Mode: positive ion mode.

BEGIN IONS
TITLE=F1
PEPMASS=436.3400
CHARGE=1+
95.086 999 C7H11+
81.070 758 C6H9+
109.101 714 C8H13+
158.093 624
149.096 609 C10H13O+
121.101 608 C9H13+
107.085 601 C8H11+
133.101 577 C10H13+
119.086 567 C9H11+
93.070 564 C7H9+
147.117 529 C11H15+
69.070 496 C5H9+
161.132 494 C12H17+
70.065 475 C4H8N+
159.117 469 C12H15+
169.026 467
113.000 444
145.101 430 C11H13+
END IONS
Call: Ion formula probably C26H46NO4+. Eluted at 5.0 min.

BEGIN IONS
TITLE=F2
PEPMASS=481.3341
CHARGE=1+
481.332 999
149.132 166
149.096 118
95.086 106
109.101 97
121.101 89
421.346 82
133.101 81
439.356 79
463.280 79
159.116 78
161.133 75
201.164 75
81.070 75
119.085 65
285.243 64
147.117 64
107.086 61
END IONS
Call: Low-mass fragments fit 161.133 C12H17+, 159.116 C12H15+, 149.132 C11H17+, 149.096 C10H13O+, 147.117 C11H15+, 133.101 C10H13+, 121.101 C9H13+, 119.085 C9H11+, 109.101 C8H13+, 107.086 C8H11+, 95.086 C7H11+, 81.070 C6H9+. No formula scored well. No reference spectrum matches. Eluted at 5.1 min.

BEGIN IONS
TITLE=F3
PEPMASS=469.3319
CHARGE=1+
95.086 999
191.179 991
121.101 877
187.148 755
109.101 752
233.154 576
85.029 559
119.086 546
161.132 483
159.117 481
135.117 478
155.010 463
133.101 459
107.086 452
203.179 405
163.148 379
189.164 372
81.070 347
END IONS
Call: Low-mass fragments fit 163.148 C12H19+, 161.132 C12H17+, 159.117 C12H15+, 135.117 C10H15+, 133.101 C10H13+, 121.101 C9H13+, 119.086 C9H11+, 109.101 C8H13+, 107.086 C8H11+, 95.086 C7H11+, 85.029 C4H5O2+, 81.070 C6H9+. No formula scored well. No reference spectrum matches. Eluted at 4.9 min.

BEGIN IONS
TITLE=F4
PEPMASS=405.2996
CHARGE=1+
134.027 999
327.268 579 C23H35O+ loss of C2H6O3
215.179 434 C16H23+
373.274 363 C24H37O3+ loss of CH4O
355.263 326 C24H35O2+ loss of CH6O2
95.085 299 C7H11+
123.044 235 C7H7O2+
81.070 231 C6H9+
121.101 207 C9H13+
163.075 203 C10H11O2+
107.086 203 C8H11+
109.101 191 C8H13+
149.096 182 C10H13O+
147.117 176 C11H15+
309.257 162 C23H33+ loss of C2H8O4
337.254 159 C24H33O+ loss of CH8O3
328.271 153
119.085 149 C9H11+
END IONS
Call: The ion is C25H41O4+. Class: Steroids and steroid derivatives. Eluted at 5.1 min.

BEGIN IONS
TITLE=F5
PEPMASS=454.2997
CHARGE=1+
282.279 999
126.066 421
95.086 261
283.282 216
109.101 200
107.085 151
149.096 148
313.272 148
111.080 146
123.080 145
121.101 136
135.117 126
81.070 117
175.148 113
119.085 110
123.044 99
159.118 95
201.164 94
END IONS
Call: Low-mass fragments fit 159.118 C12H15+, 135.117 C10H15+, 121.101 C9H13+, 119.085 C9H11+, 109.101 C8H13+, 107.085 C8H11+, 95.086 C7H11+, 81.070 C6H9+. No formula scored well. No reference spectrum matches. Eluted at 5.2 min.

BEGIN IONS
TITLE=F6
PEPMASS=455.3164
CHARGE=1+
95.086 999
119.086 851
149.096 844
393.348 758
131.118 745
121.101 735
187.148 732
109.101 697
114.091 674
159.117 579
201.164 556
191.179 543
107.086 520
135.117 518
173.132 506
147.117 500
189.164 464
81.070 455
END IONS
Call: Low-mass fragments fit 173.132 C13H17+, 159.117 C12H15+, 147.117 C11H15+, 135.117 C10H15+, 121.101 C9H13+, 119.086 C9H11+, 109.101 C8H13+, 107.086 C8H11+, 95.086 C7H11+, 81.070 C6H9+. No formula scored well. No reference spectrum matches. Eluted at 5.0 min.

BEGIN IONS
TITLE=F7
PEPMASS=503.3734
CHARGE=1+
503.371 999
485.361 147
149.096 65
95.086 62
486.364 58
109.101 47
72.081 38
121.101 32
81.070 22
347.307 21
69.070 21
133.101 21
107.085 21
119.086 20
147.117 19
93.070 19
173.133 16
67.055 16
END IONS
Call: Low-mass fragments fit 173.133 C13H17+, 149.096 C10H13O+, 147.117 C11H15+, 133.101 C10H13+, 121.101 C9H13+, 119.086 C9H11+, 109.101 C8H13+, 107.085 C8H11+, 95.086 C7H11+, 93.070 C7H9+, 81.070 C6H9+, 72.081 C4H10N+, 69.070 C5H9+, 67.055 C5H7+. Formula candidates: C32H47N4O+ (score 0.10, explains 93%). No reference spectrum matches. Eluted at 5.0 min.

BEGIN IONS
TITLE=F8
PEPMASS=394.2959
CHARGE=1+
96.044 999 C5H6NO+
394.296 863 precursor
81.070 135 C6H9+
358.282 129
95.085 114 C7H11+
109.101 88 C8H13+
67.055 65 C5H7+
93.070 64 C7H9+
83.086 53 C6H11+
119.086 51 C9H11+
107.085 51 C8H11+
133.101 50 C10H13+
69.070 50 C5H9+
147.117 49 C11H15+
121.101 46 C9H13+
135.117 45 C10H15+
169.026 45
123.117 43 C9H15+
END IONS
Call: Ion formula probably C23H40NO4+. Eluted at 4.9 min.

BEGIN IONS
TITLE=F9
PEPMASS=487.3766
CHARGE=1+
487.377 999 precursor
177.055 207 C10H9O3+
145.028 55 C9H5O2+
95.086 47 C7H11+
107.086 45 C8H11+
191.107 36 C12H15O2+
109.101 34 C8H13+
135.117 30 C10H15+
351.250 29
121.101 19 C9H13+
151.076 17 C9H11O2+
147.117 16 C11H15+
81.070 15 C6H9+
93.070 15 C7H9+
161.132 15 C12H17+
149.096 15 C10H13O+
69.070 15 C5H9+
178.059 14
END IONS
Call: The ion is C31H51O4+. A better scan would help confirm this. Eluted at 5.2 min.

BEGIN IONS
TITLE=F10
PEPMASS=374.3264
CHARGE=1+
279.232 999 C18H31O2+ loss of C3H13NO2
81.070 726 C6H9+
95.086 704 C7H11+
109.101 528 C8H13+
297.241 478 C18H33O3+ loss of C3H11NO
261.221 392 C18H29O+
121.101 361 C9H13+
123.117 348 C9H15+
67.055 309 C5H7+
135.117 230 C10H15+
97.101 214 C7H13+
280.235 124
333.151 120
161.133 113 C12H17+
243.210 107 C18H27+
69.070 105 C5H9+
107.085 98 C8H11+
79.054 90 C6H7+
END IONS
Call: C21H44NO4+; most likely C21H40O4 as [M+NH4]+. No structure assigned. Eluted at 5.2 min.

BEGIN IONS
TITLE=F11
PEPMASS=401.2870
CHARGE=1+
401.287 999 precursor
115.037 429 C3H8NaO3+
309.239 23 C17H34NaO3+ loss of C3H8O3
116.040 15
95.086 8
59.061 6
145.061 6
310.243 5
END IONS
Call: Ion formula probably C20H42NaO6+. Eluted at 5.1 min.

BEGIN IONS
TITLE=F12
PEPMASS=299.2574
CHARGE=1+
95.086 999 C7H11+
282.279 932
81.070 929 C6H9+
71.086 876 C5H11+
83.086 795 C6H11+
97.101 665 C7H13+
57.070 630 C4H9+
69.070 596 C5H9+
109.101 497 C8H13+
245.226 346 C18H29+ loss of 3 H2O
299.258 338 precursor
141.127 333 C9H17O+
67.055 329 C5H7+
123.117 323 C9H15+
111.117 307 C8H15+
121.101 304 C9H13+
155.142 298 C10H19O+
133.101 287 C10H13+
END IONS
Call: C18H35O3+; most likely C18H34O3 as [M+H]+. No structure assigned. Class: Fatty Acyls. Eluted at 5.1 min.
Candidates for C18H34O3 [M+H]+, with the chance of each: 9-Oxooctadecanoic acid, CCCCCCCCCC(=O)CCCCCCCC(=O)O (46%); 10-Oxooctadecanoic acid, CCCCCCCCC(=O)CCCCCCCCC(=O)O (5%); FA 18:1+1O, CCCCCCCCC1OC1CCCCCCCC(=O)O (4%); something else (45%)

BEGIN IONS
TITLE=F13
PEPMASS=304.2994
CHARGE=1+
304.299 999 precursor
91.054 571 C7H7+
212.237 284 C14H30N+ loss of C7H8
58.066 192 C3H8N+
213.241 45
92.058 40
75.044 12
90.977 10
113.060 9
109.101 9
57.034 8
95.085 7
59.069 7
69.070 7
107.086 6
93.070 6
81.070 6
END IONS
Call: Likely Benzododecinium, CCCCCCCCCCCC[N+](C)(C)Cc1ccccc1 or a close isomer (C21H38N, [M]+). Class: Benzene and substituted derivatives. Eluted at 5.1 min.
Candidates for C21H38N [M]+, with the chance of each: Benzododecinium, CCCCCCCCCCCC[N+](C)(C)Cc1ccccc1 (83%); something else (17%)

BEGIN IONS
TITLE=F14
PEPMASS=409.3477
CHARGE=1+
114.091 999
131.118 938
409.348 809 precursor
169.026 790
95.086 731 C7H11+
113.000 562
109.101 482 C8H13+
81.070 468 C6H9+
121.101 439 C9H13+
119.086 344 C9H11+
107.086 322 C8H11+
123.117 281 C9H15+
72.081 280
135.117 264 C10H15+
201.163 251 C15H21+
149.132 248 C11H17+
123.044 241
177.164 237 C13H21+
END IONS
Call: The ion is C29H45O+. A better scan would help confirm this. Eluted at 5.1 min.

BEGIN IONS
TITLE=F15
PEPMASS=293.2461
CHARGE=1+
81.070 999 C6H9+
95.086 975 C7H11+
67.055 659 C5H7+
109.101 543 C8H13+
123.117 270 C9H15+
121.101 227 C9H13+
147.117 179 C11H15+
161.133 179 C12H17+
107.086 178 C8H11+
261.221 162 C18H29O+ loss of CH4O
93.070 161 C7H9+
135.117 161 C10H15+
243.210 160 C18H27+ loss of CH6O2
133.101 145 C10H13+
119.085 140 C9H11+
79.054 132 C6H7+
69.070 130 C5H9+
83.086 120 C6H11+
END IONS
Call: Tentatively the lipid FA 18:3 methyl ester (C19H32O2, [M+H]+). Eluted at 5.2 min.

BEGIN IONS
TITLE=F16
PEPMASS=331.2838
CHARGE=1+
97.101 999 C7H13+
83.086 887 C6H11+
69.070 832 C5H9+
81.070 686 C6H9+
263.237 675 C18H31O+ loss of CH8O3
95.086 675 C7H11+
109.101 505 C8H13+
245.226 494 C18H29+ loss of CH10O4
121.101 422 C9H13+
111.117 420 C8H15+
149.132 412 C11H17+
135.117 400 C10H15+
55.055 326 C4H7+
67.055 317 C5H7+
57.070 294 C4H9+
123.117 291 C9H15+
163.148 285 C12H19+
107.086 280 C8H11+
END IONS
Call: Tentatively methyl 10,18-dihydroxyoctadecanoate, COC(=O)CCCCCCCCC(O)CCCCCCCCO or a related isomer (C19H38O4, [M+H]+). Class: Fatty Acyls. Eluted at 5.1 min.
Candidates for C19H38O4 [M+H]+, with the chance of each: methyl 9,18-dihydroxyoctadecanoate, COC(=O)CCCCCCCC(O)CCCCCCCCCO (18%); methyl 10,18-dihydroxyoctadecanoate, COC(=O)CCCCCCCCC(O)CCCCCCCCO (16%); methyl 9,10-dihydroxyoctadecanoate, CCCCCCCCC(O)C(O)CCCCCCCC(=O)OC (4%); something else (62%)

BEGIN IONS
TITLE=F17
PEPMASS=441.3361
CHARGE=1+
149.096 999 C10H13O+
299.258 968 C18H35O3+
95.086 893 C7H11+
109.101 731 C8H13+
121.101 699 C9H13+
119.086 599 C9H11+
133.101 588 C10H13+
201.164 569 C15H21+
81.070 561 C6H9+
107.086 549 C8H11+
175.148 545 C13H19+
173.133 523 C13H17+
187.148 519 C14H19+
189.164 509 C14H21+
159.117 502 C12H15+
135.117 477 C10H15+
147.117 476 C11H15+
161.132 475 C12H17+
END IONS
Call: The ion is C29H45O3+. A better scan would help confirm this. Eluted at 5.0 min.

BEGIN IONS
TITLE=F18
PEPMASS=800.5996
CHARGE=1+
355.263 999 C24H35O2+
408.311 605 C24H42NO4+
373.274 594 C24H37O3+
337.252 348 C24H33O+
356.267 272
357.279 194 C24H37O2+
409.314 181
374.278 164
338.256 99
319.242 61 C24H31+
213.164 46 C16H21+
358.281 44
339.268 35
147.117 25
95.086 23
169.026 23
135.117 22
261.184 22
END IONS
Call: Ion formula probably C48H82NO8+. Another ion of the same compound would help confirm this. Eluted at 5.0 min.

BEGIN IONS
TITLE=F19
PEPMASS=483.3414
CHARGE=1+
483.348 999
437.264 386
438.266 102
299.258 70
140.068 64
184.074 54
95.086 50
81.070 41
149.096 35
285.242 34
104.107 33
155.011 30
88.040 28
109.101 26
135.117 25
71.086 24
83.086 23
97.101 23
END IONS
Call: Low-mass fragments fit 135.117 C10H15+, 109.101 C8H13+, 104.107 C5H14NO+, 97.101 C7H13+, 95.086 C7H11+, 88.040 C3H6NO2+, 83.086 C6H11+, 81.070 C6H9+, 71.086 C5H11+. No formula scored well. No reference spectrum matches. Eluted at 5.0 min.

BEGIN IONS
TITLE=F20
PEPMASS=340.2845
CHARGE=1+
62.060 999 C2H8NO+
322.274 501 C20H36NO2+ loss of H2O
95.085 404 C7H11+
81.070 333 C6H9+
67.054 228 C5H7+
340.286 223 precursor
121.101 218 C9H13+
135.116 202 C10H15+
131.085 198 C10H11+
107.086 188 C8H11+
109.101 185 C8H13+
69.070 175 C5H9+
93.070 167 C7H9+
83.086 154 C6H11+
133.101 151 C10H13+
248.161 125
161.132 124 C12H17+
97.101 122 C7H13+
END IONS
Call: C20H38NO3+; most likely C20H37NO3 as [M+H]+. No structure assigned. Class: Organonitrogen compounds. Eluted at 5.1 min.

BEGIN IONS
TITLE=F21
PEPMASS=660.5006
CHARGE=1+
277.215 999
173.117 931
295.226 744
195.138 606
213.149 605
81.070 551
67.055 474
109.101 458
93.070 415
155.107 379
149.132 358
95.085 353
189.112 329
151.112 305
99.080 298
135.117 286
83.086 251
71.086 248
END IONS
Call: Low-mass fragments fit 149.132 C11H17+, 135.117 C10H15+, 109.101 C8H13+, 95.085 C7H11+, 93.070 C7H9+, 83.086 C6H11+, 81.070 C6H9+, 71.086 C5H11+, 67.055 C5H7+. Formula candidates: C36H70NO9+ (score 0.23, explains 96%). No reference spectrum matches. Eluted at 5.0 min.

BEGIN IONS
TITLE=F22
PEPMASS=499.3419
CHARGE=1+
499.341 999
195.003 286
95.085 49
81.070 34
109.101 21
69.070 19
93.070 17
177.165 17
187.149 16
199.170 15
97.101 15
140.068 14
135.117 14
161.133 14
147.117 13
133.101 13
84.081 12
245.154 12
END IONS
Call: Ion formula probably C31H47O5+. A better scan would help confirm this. Eluted at 5.1 min.

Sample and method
Source: Mus musculus
Mass spectrometer: Q Exactive
Material: feces
Strain: C57BL/6N
Method: C18 UHPLC, Q Exactive, positive mode
Title: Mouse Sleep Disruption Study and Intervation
